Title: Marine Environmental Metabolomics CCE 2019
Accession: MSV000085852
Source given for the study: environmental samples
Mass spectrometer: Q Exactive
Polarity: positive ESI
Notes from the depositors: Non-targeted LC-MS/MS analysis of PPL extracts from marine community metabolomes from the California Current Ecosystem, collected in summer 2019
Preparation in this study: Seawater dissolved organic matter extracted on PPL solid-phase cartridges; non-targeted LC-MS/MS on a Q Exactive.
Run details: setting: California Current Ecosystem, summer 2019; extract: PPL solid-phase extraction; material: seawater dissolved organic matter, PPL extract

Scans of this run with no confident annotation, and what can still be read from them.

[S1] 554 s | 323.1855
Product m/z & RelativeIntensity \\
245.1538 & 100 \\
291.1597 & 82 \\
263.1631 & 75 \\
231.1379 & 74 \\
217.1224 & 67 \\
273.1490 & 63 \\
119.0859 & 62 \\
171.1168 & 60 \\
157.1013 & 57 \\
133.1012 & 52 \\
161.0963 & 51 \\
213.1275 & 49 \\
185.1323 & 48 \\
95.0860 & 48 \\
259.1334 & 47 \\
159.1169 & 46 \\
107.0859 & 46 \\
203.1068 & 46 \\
Ion C18H27O5+, likely [M+H]+ of C18H26O5; structure open. Estimated probability 0.85.
Fragment ions: 291.1597 = C17H23O4+; 273.1490 = C17H21O3+; 259.1334 = C16H19O3+; 245.1538 = C16H21O2+; 231.1379 = C15H19O2+; 217.1224 = C14H17O2+; 213.1275 = C15H17O+; 203.1068 = C13H15O2+; 185.1323 = C14H17+; 171.1168 = C13H15+; 161.0963 = C11H13O+; 159.1169 = C12H15+; 157.1013 = C12H13+; 133.1012 = C10H13+; 119.0859 = C9H11+; 107.0859 = C8H11+; 95.0860 = C7H11+

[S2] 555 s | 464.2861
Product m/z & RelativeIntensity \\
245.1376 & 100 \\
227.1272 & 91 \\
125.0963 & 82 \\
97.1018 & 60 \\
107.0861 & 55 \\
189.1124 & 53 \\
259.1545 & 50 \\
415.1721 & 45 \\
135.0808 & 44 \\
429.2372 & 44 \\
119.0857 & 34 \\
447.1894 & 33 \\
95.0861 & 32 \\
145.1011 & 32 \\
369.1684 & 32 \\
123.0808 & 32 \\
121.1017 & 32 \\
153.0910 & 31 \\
Ion C22H42NO9+, likely [M+NH4]+ of C22H38O9; structure open. A better scan would help confirm this. Estimated probability 0.91.
Possible structures for C22H38O9 [M+NH4]+ (probability): 5% COC(=O)CCCCCCCC(=O)OCC(O)COC(=O)CCCCCCCC(=O)O (in silico); 4% COC(=O)CCCCCCCC(=O)OC(CO)COC(=O)CCCCCCCC(=O)O (in silico); 3% COC(=O)CCCCCCCC(=O)OCC(CO)OC(=O)CCCCCCCC(=O)O (in silico); 88% not listed
Fragment ions: 259.1545 = C13H23O5+; 189.1124 = C9H17O4+; 153.0910 = C9H13O2+; 145.1011 = C11H13+; 135.0808 = C9H11O+; 125.0963 = C8H13O+; 123.0808 = C8H11O+; 121.1017 = C9H13+; 119.0857 = C9H11+; 107.0861 = C8H11+; 97.1018 = C7H13+; 95.0861 = C7H11+

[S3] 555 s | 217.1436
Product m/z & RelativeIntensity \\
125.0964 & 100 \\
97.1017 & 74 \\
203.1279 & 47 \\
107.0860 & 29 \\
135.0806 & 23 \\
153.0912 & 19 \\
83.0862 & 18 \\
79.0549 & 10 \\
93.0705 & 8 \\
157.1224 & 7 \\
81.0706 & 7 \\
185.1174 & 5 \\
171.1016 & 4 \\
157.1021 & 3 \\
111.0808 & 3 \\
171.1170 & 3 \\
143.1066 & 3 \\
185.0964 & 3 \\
Likely Dimethyl azelate, COC(=O)CCCCCCCC(=O)OC (C11H20O4, [M+H]+). Estimated probability 0.71.
Possible structures for C11H20O4 [M+H]+ (probability): 71% Dimethyl azelate, COC(=O)CCCCCCCC(=O)OC; 4% 10-Methoxy-10-oxodecanoic acid, COC(=O)CCCCCCCCC(=O)O; 25% not listed
Fragment ions: 203.1279 = C10H19O4+; 185.1174 = C10H17O3+; 171.1016 = C9H15O3+; 157.1224 = C9H17O2+ from *CCCCCCCC(=O)OC; 153.0912 = C9H13O2+; 135.0806 = C9H11O+; 125.0964 = C8H13O+; 107.0860 = C8H11+; 97.1017 = C7H13+; 93.0705 = C7H9+; 83.0862 = C6H11+; 81.0706 = C6H9+; 79.0549 = C6H7+

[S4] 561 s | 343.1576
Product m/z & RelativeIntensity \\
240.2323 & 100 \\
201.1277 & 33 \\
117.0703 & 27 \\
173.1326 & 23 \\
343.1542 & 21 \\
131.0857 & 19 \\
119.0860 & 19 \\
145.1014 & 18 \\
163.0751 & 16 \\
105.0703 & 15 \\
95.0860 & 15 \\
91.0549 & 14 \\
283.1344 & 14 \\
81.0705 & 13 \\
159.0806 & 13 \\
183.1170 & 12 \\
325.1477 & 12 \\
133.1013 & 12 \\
Precursor loses H2O to 325.1477. Small ions: 173.1326 C13H17+, 145.1014 C11H13+, 133.1013 C10H13+, 131.0857 C10H11+, 119.0860 C9H11+, 117.0703 C9H9+, 105.0703 C8H9+, 95.0860 C7H11+, 91.0549 C7H7+, 81.0705 C6H9+.

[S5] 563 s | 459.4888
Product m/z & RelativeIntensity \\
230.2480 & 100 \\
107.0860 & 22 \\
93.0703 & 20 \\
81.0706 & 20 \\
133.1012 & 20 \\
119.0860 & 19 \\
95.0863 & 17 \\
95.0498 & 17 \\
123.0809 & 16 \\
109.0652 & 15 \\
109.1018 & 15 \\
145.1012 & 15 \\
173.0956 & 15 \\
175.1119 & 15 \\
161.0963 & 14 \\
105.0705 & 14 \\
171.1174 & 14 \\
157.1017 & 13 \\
Best ion formula, uncertain: C28H63N2O2+.

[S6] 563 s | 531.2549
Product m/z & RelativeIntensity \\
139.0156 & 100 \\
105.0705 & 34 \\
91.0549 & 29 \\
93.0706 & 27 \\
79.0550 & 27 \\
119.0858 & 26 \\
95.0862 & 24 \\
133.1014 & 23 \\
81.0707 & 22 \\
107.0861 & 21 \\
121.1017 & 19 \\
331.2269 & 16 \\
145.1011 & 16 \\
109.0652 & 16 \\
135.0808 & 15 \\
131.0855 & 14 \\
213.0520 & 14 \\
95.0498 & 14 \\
Small ions: 145.1011 C11H13+, 135.0808 C9H11O+, 133.1014 C10H13+, 131.0855 C10H11+, 121.1017 C9H13+, 119.0858 C9H11+, 109.0652 C7H9O+, 107.0861 C8H11+, 105.0705 C8H9+, 95.0862 C7H11+, 95.0498 C6H7O+, 93.0706 C7H9+, 91.0549 C7H7+, 81.0707 C6H9+, 79.0550 C6H7+. Possible markers: 91.0549 (benzyl or tropylium). Tentative formulas, best first: C27H40NaO9+ (100% of fragment height).

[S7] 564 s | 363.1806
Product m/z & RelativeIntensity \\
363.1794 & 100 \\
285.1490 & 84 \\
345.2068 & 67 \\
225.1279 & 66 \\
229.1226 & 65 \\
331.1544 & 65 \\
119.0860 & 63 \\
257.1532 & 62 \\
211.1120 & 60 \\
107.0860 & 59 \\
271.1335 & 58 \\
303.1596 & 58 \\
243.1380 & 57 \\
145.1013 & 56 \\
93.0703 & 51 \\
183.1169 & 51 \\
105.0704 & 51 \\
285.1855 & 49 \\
Ion C20H27O6+, likely [M+H]+ of C20H26O6; structure open. Estimated probability 0.82.
Fragment ions: 363.1794 = C20H27O6+ precursor; 331.1544 = C19H23O5+; 303.1596 = C18H23O4+; 285.1855 = C19H25O2+; 285.1490 = C18H21O3+; 271.1335 = C17H19O3+; 243.1380 = C16H19O2+; 229.1226 = C15H17O2+; 225.1279 = C16H17O+; 211.1120 = C15H15O+; 183.1169 = C14H15+; 145.1013 = C11H13+; 119.0860 = C9H11+; 107.0860 = C8H11+; 105.0704 = C8H9+; 93.0703 = C7H9+

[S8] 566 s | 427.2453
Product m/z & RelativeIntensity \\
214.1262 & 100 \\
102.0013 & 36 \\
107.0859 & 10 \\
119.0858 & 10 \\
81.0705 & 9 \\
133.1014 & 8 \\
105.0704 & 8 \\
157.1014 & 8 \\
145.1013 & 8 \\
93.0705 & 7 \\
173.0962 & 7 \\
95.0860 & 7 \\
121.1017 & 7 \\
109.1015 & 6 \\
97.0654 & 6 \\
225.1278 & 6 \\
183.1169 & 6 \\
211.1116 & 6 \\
Possibly a dimer of the ion at 214.1262. Tentative formulas, best first: C22H39N2O2S2+ (100% of fragment height). Top candidate: [M+H]+ of C22H38N2O2S2. If C22H39N2O2S2+: fragments: 225.1278 C16H17O+, 214.1262 C11H20NOS+, 211.1116 C15H15O+, 183.1169 C14H15+, 173.0962 C12H13O+, 157.1014 C12H13+, 145.1013 C11H13+, 133.1014 C10H13+, 121.1017 C9H13+, 119.0858 C9H11+, 109.1015 C8H13+, 107.0859 C8H11+, 105.0704 C8H9+, 102.0013 C3H4NOS+, 97.0654 C6H9O+, 95.0860 C7H11+, 93.0705 C7H9+, 81.0705 C6H9+.

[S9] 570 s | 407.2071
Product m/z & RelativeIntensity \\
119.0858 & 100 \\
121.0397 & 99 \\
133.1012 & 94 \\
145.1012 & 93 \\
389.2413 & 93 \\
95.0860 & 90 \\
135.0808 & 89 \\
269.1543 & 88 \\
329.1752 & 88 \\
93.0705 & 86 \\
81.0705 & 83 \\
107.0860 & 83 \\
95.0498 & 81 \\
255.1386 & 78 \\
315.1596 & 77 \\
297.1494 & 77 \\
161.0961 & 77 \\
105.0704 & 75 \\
Ion C22H31O7+, likely [M+H]+ of C22H30O7; structure open. Class: Prenol lipids. Estimated probability 0.83.
Fragment ions: 329.1752 = C20H25O4+; 315.1596 = C19H23O4+; 297.1494 = C19H21O3+; 269.1543 = C18H21O2+; 255.1386 = C17H19O2+; 161.0961 = C11H13O+; 145.1012 = C11H13+; 135.0808 = C9H11O+; 133.1012 = C10H13+; 119.0858 = C9H11+; 107.0860 = C8H11+; 105.0704 = C8H9+; 95.0860 = C7H11+; 95.0498 = C6H7O+; 93.0705 = C7H9+; 81.0705 = C6H9+

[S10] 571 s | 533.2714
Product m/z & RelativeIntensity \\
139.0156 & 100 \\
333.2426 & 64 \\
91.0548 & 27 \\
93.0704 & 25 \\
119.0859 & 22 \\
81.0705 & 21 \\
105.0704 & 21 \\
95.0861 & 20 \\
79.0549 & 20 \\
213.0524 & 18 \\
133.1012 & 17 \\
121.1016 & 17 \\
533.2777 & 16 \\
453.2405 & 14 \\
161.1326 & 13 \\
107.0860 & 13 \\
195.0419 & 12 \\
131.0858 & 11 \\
Small ions: 161.1326 C12H17+, 133.1012 C10H13+, 131.0858 C10H11+, 121.1016 C9H13+, 119.0859 C9H11+, 107.0860 C8H11+, 105.0704 C8H9+, 95.0861 C7H11+, 93.0704 C7H9+, 91.0548 C7H7+, 81.0705 C6H9+, 79.0549 C6H7+. Possible markers: 91.0548 (benzyl or tropylium). Tentative formulas, best first: C22H46O12P+ (96% of fragment height); C27H42NaO9+ (96% of fragment height).

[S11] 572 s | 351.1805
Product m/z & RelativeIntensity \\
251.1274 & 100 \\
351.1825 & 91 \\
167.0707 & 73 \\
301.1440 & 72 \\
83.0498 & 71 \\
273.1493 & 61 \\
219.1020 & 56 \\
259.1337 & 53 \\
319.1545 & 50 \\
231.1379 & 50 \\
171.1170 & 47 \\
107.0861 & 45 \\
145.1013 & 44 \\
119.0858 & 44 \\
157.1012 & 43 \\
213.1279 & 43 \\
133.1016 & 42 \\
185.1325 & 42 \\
The ion is C19H27O6+. Estimated probability 0.97.
Fragment ions: 351.1825 = C19H27O6+ precursor; 319.1545 = C18H23O5+; 301.1440 = C18H21O4+; 273.1493 = C17H21O3+; 259.1337 = C16H19O3+; 231.1379 = C15H19O2+; 219.1020 = C13H15O3+; 213.1279 = C15H17O+; 185.1325 = C14H17+; 171.1170 = C13H15+; 167.0707 = C9H11O3+; 157.1012 = C12H13+; 145.1013 = C11H13+; 133.1016 = C10H13+; 119.0858 = C9H11+; 107.0861 = C8H11+; 83.0498 = C5H7O+

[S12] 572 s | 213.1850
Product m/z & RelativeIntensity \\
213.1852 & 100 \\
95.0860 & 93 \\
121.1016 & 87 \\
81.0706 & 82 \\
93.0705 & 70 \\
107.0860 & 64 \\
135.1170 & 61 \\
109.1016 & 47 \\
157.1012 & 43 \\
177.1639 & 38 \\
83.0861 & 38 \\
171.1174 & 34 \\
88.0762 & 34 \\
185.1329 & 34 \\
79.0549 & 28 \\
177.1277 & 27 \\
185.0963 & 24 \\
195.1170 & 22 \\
Ion C13H25O2+, likely [M+H]+ of C13H24O2; structure open. Estimated probability 0.87.
Fragment ions: 213.1852 = C13H25O2+ precursor; 177.1639 = C13H21+; 135.1170 = C10H15+; 109.1016 = C8H13+; 107.0860 = C8H11+; 95.0860 = C7H11+; 93.0705 = C7H9+; 83.0861 = C6H11+; 81.0706 = C6H9+; 79.0549 = C6H7+

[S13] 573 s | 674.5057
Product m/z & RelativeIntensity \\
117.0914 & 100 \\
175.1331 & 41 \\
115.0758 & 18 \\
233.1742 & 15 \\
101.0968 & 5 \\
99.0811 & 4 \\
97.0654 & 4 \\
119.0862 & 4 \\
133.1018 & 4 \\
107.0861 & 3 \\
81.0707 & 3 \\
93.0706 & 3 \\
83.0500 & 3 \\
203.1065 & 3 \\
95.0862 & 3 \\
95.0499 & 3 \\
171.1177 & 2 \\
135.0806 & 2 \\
[M+NH4]+ of C33H68O12; best candidate, uncertain: PPG (11), CC(O)COC(C)COC(C)COC(C)COC(C)COC(C)COC(C)COC(C)COC(C)COC(C)COC(C)CO. Class: Organooxygen compounds. Estimated probability 0.68.
Possible structures for C33H68O12 [M+NH4]+ (probability): 68% PPG (11), CC(O)COC(C)COC(C)COC(C)COC(C)COC(C)COC(C)COC(C)COC(C)COC(C)COC(C)CO; 32% not listed
Fragment ions: 175.1331 = C9H19O3+; 117.0914 = C6H13O2+; 115.0758 = C6H11O2+; 101.0968 = C6H13O+; 99.0811 = C6H11O+; 97.0654 = C6H9O+

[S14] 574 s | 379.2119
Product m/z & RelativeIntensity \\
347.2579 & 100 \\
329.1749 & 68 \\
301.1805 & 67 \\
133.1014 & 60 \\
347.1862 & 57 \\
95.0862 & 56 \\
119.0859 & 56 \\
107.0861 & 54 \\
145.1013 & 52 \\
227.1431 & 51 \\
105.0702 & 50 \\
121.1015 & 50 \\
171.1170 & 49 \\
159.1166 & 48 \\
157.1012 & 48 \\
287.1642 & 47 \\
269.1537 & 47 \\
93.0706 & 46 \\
Ion C21H31O6+, likely [M+H]+ of C21H30O6; structure open. Estimated probability 0.85.
Fragment ions: 347.1862 = C20H27O5+; 329.1749 = C20H25O4+; 301.1805 = C19H25O3+; 287.1642 = C18H23O3+; 269.1537 = C18H21O2+; 227.1431 = C16H19O+; 171.1170 = C13H15+; 159.1166 = C12H15+; 157.1012 = C12H13+; 145.1013 = C11H13+; 133.1014 = C10H13+; 121.1015 = C9H13+; 119.0859 = C9H11+; 107.0861 = C8H11+; 105.0702 = C8H9+; 95.0862 = C7H11+; 93.0706 = C7H9+

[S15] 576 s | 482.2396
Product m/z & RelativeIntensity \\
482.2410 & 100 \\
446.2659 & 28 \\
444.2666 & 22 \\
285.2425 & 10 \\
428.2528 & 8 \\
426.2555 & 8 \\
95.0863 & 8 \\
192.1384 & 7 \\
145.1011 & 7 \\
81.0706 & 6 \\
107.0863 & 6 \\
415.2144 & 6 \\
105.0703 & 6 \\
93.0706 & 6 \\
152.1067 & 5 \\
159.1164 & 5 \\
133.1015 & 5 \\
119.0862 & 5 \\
Best ion formula, uncertain: C24H36NO9+. A better scan would help confirm this. Estimated probability 0.90.
Fragment ions: 482.2410 = C24H36NO9+ precursor; 192.1384 = C12H18NO+; 159.1164 = C12H15+; 152.1067 = C9H14NO+; 145.1011 = C11H13+; 133.1015 = C10H13+; 119.0862 = C9H11+; 107.0863 = C8H11+; 105.0703 = C8H9+; 95.0863 = C7H11+; 93.0706 = C7H9+; 81.0706 = C6H9+

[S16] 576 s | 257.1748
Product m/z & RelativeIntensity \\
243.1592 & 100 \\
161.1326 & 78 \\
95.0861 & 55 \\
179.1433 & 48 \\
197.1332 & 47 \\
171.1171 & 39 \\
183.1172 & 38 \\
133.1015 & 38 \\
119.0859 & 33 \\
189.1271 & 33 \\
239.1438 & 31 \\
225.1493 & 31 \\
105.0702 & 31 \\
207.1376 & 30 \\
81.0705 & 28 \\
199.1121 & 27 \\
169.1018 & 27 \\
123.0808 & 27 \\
A weak lead: FA 13:2;O2 methyl ester, C14H24O4, [M+H]+. Estimated probability 0.53.
Fragment ions: 243.1592 = C13H23O4+; 225.1493 = C13H21O3+; 207.1376 = C13H19O2+; 189.1271 = C13H17O+; 179.1433 = C12H19O+; 171.1171 = C13H15+; 169.1018 = C13H13+; 161.1326 = C12H17+; 133.1015 = C10H13+; 123.0808 = C8H11O+; 119.0859 = C9H11+; 105.0702 = C8H9+; 95.0861 = C7H11+; 81.0705 = C6H9+

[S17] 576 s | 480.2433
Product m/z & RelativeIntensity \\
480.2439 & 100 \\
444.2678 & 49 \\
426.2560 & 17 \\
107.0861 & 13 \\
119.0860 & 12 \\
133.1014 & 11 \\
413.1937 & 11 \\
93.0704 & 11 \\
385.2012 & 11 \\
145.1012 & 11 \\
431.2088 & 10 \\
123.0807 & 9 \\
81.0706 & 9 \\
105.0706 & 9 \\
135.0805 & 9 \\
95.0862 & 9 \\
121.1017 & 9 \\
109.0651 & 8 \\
Precursor loses HCl to 444.2678. Small ions: 145.1012 C11H13+, 133.1014 C10H13+, 123.0807 C8H11O+, 121.1017 C9H13+, 119.0860 C9H11+, 109.0651 C7H9O+, 107.0861 C8H11+, 105.0706 C8H9+, 95.0862 C7H11+, 93.0704 C7H9+, 81.0706 C6H9+.

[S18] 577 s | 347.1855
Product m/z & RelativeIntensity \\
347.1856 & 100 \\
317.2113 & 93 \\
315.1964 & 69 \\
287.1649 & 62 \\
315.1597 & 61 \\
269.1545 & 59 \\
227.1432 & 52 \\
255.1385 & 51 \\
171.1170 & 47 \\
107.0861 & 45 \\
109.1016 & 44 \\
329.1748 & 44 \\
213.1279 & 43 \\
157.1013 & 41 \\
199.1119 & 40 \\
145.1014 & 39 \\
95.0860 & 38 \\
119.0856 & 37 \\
The ion is C20H27O5+. Estimated probability 1.00.
Fragment ions: 347.1856 = C20H27O5+ precursor; 329.1748 = C20H25O4+; 315.1597 = C19H23O4+; 287.1649 = C18H23O3+; 269.1545 = C18H21O2+; 255.1385 = C17H19O2+; 227.1432 = C16H19O+; 213.1279 = C15H17O+; 199.1119 = C14H15O+; 171.1170 = C13H15+; 157.1013 = C12H13+; 145.1014 = C11H13+; 119.0856 = C9H11+; 109.1016 = C8H13+; 107.0861 = C8H11+; 95.0860 = C7H11+

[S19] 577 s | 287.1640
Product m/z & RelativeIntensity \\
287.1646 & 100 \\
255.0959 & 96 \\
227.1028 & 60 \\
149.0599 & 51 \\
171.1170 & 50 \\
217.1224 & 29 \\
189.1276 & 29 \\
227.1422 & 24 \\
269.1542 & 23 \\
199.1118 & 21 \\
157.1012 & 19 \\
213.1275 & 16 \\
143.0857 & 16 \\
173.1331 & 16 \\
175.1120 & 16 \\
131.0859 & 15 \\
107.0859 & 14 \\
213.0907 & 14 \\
The ion is C18H23O3+. Estimated probability 1.00.
Fragment ions: 287.1646 = C18H23O3+ precursor; 269.1542 = C18H21O2+; 217.1224 = C14H17O2+; 213.1275 = C15H17O+; 199.1118 = C14H15O+; 189.1276 = C13H17O+; 175.1120 = C12H15O+; 173.1331 = C13H17+; 171.1170 = C13H15+; 157.1012 = C12H13+; 149.0599 = C9H9O2+; 143.0857 = C11H11+; 131.0859 = C10H11+; 107.0859 = C8H11+

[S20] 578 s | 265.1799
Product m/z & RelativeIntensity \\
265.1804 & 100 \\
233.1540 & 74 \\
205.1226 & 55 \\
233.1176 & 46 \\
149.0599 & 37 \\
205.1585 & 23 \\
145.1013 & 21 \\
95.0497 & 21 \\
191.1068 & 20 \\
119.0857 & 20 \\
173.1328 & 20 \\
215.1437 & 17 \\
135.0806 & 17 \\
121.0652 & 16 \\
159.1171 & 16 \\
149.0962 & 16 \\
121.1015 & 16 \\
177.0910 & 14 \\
Ion C16H25O3+, likely [M+H]+ of C16H24O3; structure open. Estimated probability 0.86.
Fragment ions: 265.1804 = C16H25O3+ precursor; 233.1540 = C15H21O2+; 215.1437 = C15H19O+; 205.1585 = C14H21O+; 205.1226 = C13H17O2+; 191.1068 = C12H15O2+; 177.0910 = C11H13O2+; 173.1328 = C13H17+; 159.1171 = C12H15+; 149.0962 = C10H13O+; 149.0599 = C9H9O2+; 145.1013 = C11H13+; 135.0806 = C9H11O+; 121.1015 = C9H13+; 121.0652 = C8H9O+; 119.0857 = C9H11+; 95.0497 = C6H7O+

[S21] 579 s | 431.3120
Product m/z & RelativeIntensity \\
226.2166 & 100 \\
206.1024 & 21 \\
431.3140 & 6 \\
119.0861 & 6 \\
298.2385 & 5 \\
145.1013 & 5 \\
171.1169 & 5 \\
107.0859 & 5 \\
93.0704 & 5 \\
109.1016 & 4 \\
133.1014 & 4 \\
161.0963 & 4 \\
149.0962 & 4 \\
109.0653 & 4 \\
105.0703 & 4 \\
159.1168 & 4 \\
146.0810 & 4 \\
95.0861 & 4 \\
Ion C22H43N2O6+, likely [M+H]+ of C22H42N2O6; structure open. Estimated probability 0.74.
Possible structures for C22H42N2O6 [M+H]+ (probability): 23% CCCCCCCCCCCC(=O)NCCN(CCOCCC(=O)O)CCC(=O)O; 77% not listed
Fragment ions: 431.3140 = C22H43N2O6+ precursor; 298.2385 = C17H32NO3+; 226.2166 = C14H28NO+; 206.1024 = C8H16NO5+; 171.1169 = C13H15+; 161.0963 = C11H13O+; 145.1013 = C11H13+; 133.1014 = C10H13+; 119.0861 = C9H11+; 109.1016 = C8H13+; 107.0859 = C8H11+; 93.0704 = C7H9+

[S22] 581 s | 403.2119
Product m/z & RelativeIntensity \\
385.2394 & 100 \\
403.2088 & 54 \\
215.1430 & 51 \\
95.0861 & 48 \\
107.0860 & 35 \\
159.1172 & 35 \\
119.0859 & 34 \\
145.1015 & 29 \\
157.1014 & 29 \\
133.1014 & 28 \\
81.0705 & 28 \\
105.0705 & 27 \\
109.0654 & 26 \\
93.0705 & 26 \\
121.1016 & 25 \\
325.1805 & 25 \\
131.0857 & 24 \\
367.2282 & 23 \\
Small ions: 159.1172 C12H15+, 157.1014 C12H13+, 145.1015 C11H13+, 133.1014 C10H13+, 131.0857 C10H11+, 121.1016 C9H13+, 119.0859 C9H11+, 109.0654 C7H9O+, 107.0860 C8H11+, 105.0705 C8H9+, 95.0861 C7H11+, 93.0705 C7H9+, 81.0705 C6H9+.

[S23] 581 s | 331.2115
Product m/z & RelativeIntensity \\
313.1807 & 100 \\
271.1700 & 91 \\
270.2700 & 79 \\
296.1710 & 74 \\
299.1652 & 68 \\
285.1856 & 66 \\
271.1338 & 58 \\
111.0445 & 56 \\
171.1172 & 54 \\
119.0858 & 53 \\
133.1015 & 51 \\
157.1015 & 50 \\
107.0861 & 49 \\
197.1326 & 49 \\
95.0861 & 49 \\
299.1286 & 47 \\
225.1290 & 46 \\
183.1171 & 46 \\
Best ion formula, uncertain: C17H31O6+. Estimated probability 0.57.
Fragment ions: 197.1326 = C15H17+; 183.1171 = C14H15+; 171.1172 = C13H15+; 157.1015 = C12H13+; 133.1015 = C10H13+; 119.0858 = C9H11+; 111.0445 = C6H7O2+; 107.0861 = C8H11+; 95.0861 = C7H11+

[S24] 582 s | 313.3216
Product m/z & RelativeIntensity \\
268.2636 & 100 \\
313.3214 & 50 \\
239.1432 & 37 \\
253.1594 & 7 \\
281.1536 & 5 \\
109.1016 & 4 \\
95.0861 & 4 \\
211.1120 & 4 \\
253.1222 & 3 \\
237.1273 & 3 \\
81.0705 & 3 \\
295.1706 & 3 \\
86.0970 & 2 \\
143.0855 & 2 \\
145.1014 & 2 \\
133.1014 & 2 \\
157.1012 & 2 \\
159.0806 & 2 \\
Tentatively N-[3-(dimethylamino)propyl]tetradecanamide, CCCCCCCCCCCCCC(=O)NCCCN(C)C or a related isomer (C19H40N2O, [M+H]+). A better scan would help confirm this. Estimated probability 0.57.
Possible structures for C19H40N2O [M+H]+ (probability): 57% N-[3-(dimethylamino)propyl]tetradecanamide, CCCCCCCCCCCCCC(=O)NCCCN(C)C; 43% not listed
Fragment ions: 313.3214 = C19H41N2O+ precursor; 268.2636 = C17H34NO+

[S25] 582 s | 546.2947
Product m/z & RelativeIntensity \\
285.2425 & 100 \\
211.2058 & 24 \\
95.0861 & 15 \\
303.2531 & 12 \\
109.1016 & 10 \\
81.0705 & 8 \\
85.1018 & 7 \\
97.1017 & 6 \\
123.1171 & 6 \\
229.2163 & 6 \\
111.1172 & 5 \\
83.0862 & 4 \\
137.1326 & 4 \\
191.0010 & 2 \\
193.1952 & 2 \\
A weak lead: SQMG 14:0, C23H44O11S, [M+NH4]+. Estimated probability 0.67.
Fragment ions: 303.2531 = C17H35O4+; 285.2425 = C17H33O3+; 229.2163 = C14H29O2+; 211.2058 = C14H27O+; 123.1171 = C9H15+; 111.1172 = C8H15+; 109.1016 = C8H13+; 97.1017 = C7H13+; 95.0861 = C7H11+; 85.1018 = C6H13+; 81.0705 = C6H9+
